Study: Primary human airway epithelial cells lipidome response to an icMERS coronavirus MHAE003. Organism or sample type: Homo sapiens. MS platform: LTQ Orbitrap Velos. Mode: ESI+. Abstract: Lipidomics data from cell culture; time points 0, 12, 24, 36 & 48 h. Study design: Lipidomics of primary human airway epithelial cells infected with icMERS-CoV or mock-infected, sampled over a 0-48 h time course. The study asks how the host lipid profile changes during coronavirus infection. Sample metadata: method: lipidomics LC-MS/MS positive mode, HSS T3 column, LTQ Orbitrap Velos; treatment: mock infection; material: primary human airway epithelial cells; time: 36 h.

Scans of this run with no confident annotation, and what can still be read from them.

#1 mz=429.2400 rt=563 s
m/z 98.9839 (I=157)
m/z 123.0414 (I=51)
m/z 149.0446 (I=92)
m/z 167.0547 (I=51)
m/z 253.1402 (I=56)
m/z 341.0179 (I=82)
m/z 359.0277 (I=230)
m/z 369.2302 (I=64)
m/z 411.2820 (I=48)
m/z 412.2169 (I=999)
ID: Likely siloxane background ion. This scan alone may not settle the call. Confidence 0.93.

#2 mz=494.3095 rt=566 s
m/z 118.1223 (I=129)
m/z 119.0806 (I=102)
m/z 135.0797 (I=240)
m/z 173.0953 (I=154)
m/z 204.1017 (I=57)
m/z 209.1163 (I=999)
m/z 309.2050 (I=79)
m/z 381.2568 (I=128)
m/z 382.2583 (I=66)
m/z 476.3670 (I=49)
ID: [M+NH4]+ of C27H40O7; a weak lead is CCCCOCCOCC(O)COc1ccc(C(C)(C)c2ccc(OCC(O)CO)cc2)cc1 or something close to it. Confidence 0.52.
Possible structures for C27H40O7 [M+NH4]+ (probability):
  CCCCOCCOCC(O)COc1ccc(C(C)(C)c2ccc(OCC(O)CO)cc2)cc1 43%
  other 57%
Peak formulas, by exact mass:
  382.2583 = C21H36NO5+
  309.2050 = C18H29O4+
  209.1163 = C12H17O3+
  204.1017 = C12H14NO2+
  173.0953 = C12H13O+
  135.0797 = C9H11O+

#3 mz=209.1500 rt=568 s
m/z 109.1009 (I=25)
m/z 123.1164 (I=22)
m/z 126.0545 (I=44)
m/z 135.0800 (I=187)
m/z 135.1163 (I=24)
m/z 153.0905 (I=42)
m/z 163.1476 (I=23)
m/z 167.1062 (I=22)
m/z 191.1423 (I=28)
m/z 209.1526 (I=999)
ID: Ion C13H21O2+, likely [M+H]+ of C13H20O2; structure open. Confidence 0.74.
Peak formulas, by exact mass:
  209.1526 = C13H21O2+ precursor
  191.1423 = C13H19O+
  167.1062 = C10H15O2+
  163.1476 = C12H19+
  153.0905 = C9H13O2+
  135.1163 = C10H15+
  135.0800 = C9H11O+
  123.1164 = C9H15+
  109.1009 = C8H13+

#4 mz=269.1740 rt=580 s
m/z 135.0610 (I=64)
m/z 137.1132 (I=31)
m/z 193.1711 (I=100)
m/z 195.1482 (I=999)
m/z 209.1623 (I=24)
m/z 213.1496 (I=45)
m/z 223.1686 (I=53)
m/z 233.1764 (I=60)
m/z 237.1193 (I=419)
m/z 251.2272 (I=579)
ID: Ion formula C15H25O4+; adduct and structure open. This scan alone may not settle the call. Some main peaks are unassigned, so the spectrum may be mixed.

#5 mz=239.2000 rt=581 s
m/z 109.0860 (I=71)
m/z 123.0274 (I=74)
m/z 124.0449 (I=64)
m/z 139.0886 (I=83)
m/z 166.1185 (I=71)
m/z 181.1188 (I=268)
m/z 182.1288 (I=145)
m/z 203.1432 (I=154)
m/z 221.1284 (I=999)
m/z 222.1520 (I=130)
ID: Ion formula probably C15H27O2+. This scan alone may not settle the call. Some main peaks are unassigned, so the spectrum may be mixed.

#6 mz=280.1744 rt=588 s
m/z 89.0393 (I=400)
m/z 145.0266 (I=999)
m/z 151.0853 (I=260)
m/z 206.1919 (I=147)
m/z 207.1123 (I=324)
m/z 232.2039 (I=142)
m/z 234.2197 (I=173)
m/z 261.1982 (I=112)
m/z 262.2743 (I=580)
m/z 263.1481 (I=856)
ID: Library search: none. No confident formula. Losses from the precursor: NH3 to 263.1481. Small ions: 89.0393 C7H5+.

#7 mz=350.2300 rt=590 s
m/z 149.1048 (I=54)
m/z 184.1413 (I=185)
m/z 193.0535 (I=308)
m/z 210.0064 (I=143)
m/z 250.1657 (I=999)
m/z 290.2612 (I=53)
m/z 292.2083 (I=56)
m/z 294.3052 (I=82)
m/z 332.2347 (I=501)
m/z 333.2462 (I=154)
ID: Ion formula probably C20H32NO4+. This scan alone may not settle the call. Some main peaks are unassigned, so the spectrum may be mixed.

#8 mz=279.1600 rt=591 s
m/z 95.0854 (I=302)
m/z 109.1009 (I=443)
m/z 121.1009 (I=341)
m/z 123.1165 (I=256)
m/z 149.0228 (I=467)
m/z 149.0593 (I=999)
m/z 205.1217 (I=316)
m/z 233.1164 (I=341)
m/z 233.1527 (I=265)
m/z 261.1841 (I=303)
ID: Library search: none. Ranked ion formulas (unconfirmed): C13H27O4S+, score 0.12. Small ions: 123.1165 C9H15+, 121.1009 C9H13+, 109.1009 C8H13+, 95.0854 C7H11+.

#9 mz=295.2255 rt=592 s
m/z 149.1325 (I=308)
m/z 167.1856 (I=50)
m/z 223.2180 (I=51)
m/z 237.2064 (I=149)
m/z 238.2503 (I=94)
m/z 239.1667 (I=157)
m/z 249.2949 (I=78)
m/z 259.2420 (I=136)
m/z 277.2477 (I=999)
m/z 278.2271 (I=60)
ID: Ion formula probably C18H31O3+. Some main peaks are unassigned, so the spectrum may be mixed.

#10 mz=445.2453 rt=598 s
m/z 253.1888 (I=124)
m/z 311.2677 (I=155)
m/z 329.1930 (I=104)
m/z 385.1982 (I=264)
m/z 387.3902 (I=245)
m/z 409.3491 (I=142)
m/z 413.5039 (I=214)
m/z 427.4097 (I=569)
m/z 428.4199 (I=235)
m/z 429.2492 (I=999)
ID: Likely siloxane background ion. This scan alone may not settle the call. Confidence 0.93.

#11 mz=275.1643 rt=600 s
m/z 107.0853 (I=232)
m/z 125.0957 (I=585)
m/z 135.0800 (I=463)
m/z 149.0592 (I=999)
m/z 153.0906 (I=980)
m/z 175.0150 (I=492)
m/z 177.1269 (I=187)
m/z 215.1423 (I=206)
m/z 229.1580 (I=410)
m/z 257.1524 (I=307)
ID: Ion C17H23O3+, likely [M+H]+ of C17H22O3; structure open. Confidence 0.75.
Peak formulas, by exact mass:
  257.1524 = C17H21O2+
  229.1580 = C16H21O+
  215.1423 = C15H19O+
  177.1269 = C12H17O+
  153.0906 = C9H13O2+
  149.0592 = C9H9O2+
  135.0800 = C9H11O+
  125.0957 = C8H13O+
  107.0853 = C8H11+

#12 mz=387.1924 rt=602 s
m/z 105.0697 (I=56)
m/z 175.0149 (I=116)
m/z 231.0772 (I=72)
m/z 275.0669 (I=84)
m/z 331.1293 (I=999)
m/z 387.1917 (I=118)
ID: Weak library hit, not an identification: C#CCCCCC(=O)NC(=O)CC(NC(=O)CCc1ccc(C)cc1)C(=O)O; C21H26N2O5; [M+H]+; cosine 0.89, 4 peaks. Ranked ion formulas (unconfirmed): C19H32O6P+, score 0.15. Losses from the precursor: C4H8 to 331.1293. Small ions: 105.0697 C8H9+.

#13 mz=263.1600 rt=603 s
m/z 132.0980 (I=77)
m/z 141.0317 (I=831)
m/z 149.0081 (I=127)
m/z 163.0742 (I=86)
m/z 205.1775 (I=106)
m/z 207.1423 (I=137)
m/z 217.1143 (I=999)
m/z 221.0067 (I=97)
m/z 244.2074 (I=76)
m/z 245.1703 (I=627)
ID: Ion formula C14H24NaO3+; adduct and structure open. This ion alone may not settle the call. Some main peaks are unassigned, so the spectrum may be mixed.

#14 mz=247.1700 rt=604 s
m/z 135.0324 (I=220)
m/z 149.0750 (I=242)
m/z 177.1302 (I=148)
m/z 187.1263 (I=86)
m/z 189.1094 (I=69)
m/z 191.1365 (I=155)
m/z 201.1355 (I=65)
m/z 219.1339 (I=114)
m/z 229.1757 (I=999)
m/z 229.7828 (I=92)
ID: Ion formula C16H23O2+; adduct and structure open. This scan alone may not settle the call. Some main peaks are unassigned, so the spectrum may be mixed.

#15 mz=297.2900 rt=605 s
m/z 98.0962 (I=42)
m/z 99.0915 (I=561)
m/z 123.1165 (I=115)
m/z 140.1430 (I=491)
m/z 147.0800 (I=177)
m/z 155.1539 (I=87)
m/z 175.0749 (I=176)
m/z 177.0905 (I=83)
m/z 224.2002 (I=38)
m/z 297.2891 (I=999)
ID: Ion C18H37N2O+, likely [M+H]+ of C18H36N2O; structure open. Confidence 0.85.
Possible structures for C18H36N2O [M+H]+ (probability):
  N-(2,2,6,6-tetramethylpiperidin-4-yl)nonanamide, CCCCCCCCC(=O)NC1CC(C)(C)NC(C)(C)C1 16%
  CC1(C)CC(OC2CC(C)(C)NC(C)(C)C2)CC(C)(C)N1 14%
  CC1(C)CCCC(C)(C)N1N1C(C)(C)CC(O)CC1(C)C 10%
  other 60%
Peak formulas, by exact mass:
  297.2891 = C18H37N2O+ precursor
  224.2002 = C14H26NO+
  155.1539 = C9H19N2+
  140.1430 = C9H18N+
  123.1165 = C9H15+
  99.0915 = C5H11N2+
  98.0962 = C6H12N+
